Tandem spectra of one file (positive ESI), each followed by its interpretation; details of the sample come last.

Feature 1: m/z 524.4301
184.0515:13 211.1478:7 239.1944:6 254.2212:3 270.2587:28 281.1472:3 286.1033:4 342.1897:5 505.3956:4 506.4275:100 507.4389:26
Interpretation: Ion formula probably C31H58NO5+. A better scan would help confirm this. RT 1437 s.

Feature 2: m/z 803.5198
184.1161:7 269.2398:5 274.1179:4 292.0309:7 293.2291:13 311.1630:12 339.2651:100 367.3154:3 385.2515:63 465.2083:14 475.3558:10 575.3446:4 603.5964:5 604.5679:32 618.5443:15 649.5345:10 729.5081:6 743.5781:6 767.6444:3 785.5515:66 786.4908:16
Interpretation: Ion formula probably C46H76O9P+. RT 1440 s.
Peak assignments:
311.1630 = C20H23O3+
339.2651 = C17H40O4P+
385.2515 = C28H33O+

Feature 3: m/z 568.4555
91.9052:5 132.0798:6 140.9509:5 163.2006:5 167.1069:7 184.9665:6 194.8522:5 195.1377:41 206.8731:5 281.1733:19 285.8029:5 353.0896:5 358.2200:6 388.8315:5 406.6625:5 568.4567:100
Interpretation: Ion formula probably C33H62NO6+. (p = 0.54). RT 1441 s.
Peak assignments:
132.0798 = C9H10N+
167.1069 = C10H15O2+
195.1377 = C12H19O2+
281.1733 = C16H25O4+
568.4567 = C33H62NO6+ (precursor)

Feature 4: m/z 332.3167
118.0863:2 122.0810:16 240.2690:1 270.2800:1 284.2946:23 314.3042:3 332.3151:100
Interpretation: Ion formula probably C19H42NO3+. (p = 0.62). RT 1451 s.
Peak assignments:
118.0863 = C5H12NO2+
122.0810 = C4H12NO3+
240.2690 = C16H34N+
284.2946 = C18H38NO+
314.3042 = C19H40NO2+
332.3151 = C19H42NO3+ (precursor)

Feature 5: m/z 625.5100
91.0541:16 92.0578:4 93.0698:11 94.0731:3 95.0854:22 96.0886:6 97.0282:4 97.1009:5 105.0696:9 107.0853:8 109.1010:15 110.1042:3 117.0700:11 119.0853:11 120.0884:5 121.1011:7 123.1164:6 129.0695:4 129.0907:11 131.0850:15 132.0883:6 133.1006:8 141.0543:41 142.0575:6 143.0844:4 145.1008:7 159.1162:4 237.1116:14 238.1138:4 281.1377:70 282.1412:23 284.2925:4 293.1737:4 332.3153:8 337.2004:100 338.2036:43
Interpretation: Fragments with one fitting formula: 145.1008 C11H13+, 141.0543 C7H9O3+, 133.1006 C10H13+, 131.0850 C10H11+, 129.0907 C7H13O2+, 123.1164 C9H15+, 121.1011 C9H13+, 119.0853 C9H11+, 117.0700 C9H9+, 109.1010 C8H13+, 107.0853 C8H11+, 105.0696 C8H9+, 97.1009 C7H13+, 95.0854 C7H11+, 93.0698 C7H9+, 91.0541 C7H7+. Possible markers: 91.0541 (benzyl or tropylium). Formula: undetermined. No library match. RT 1458 s.

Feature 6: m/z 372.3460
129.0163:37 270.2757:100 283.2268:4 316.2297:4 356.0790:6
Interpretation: Ion formula probably C22H46NO3+. A better scan would help confirm this. Much of the strong signal is not assigned to this ion. RT 1479 s.

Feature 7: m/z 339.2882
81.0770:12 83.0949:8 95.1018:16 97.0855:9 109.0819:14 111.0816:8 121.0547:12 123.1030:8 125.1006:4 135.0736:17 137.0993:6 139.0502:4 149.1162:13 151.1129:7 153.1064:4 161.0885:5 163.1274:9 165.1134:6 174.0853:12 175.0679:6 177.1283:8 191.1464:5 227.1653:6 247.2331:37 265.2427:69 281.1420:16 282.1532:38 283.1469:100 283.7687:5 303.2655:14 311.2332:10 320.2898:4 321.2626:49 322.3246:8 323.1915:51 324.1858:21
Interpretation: Ion formula probably C21H39O3+. A better scan would help confirm this. Much of the strong signal is not assigned to this ion. RT 1497 s.

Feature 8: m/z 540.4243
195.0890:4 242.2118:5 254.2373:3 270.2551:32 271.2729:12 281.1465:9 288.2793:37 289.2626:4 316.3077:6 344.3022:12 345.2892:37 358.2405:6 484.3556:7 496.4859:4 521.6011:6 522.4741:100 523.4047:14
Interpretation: Ion formula probably C31H58NO6+. A better scan would help confirm this. RT 1498 s.

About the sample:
Sample origin: Homo sapiens
MS platform: LTQ Orbitrap Velos
Preparation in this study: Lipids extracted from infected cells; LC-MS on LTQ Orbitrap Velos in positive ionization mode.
Material: cells
Time: 48 h post-infection
Method: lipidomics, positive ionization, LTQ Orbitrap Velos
Treatment: mock infection
Dose: MOI 5
Strain: 2B4
Study: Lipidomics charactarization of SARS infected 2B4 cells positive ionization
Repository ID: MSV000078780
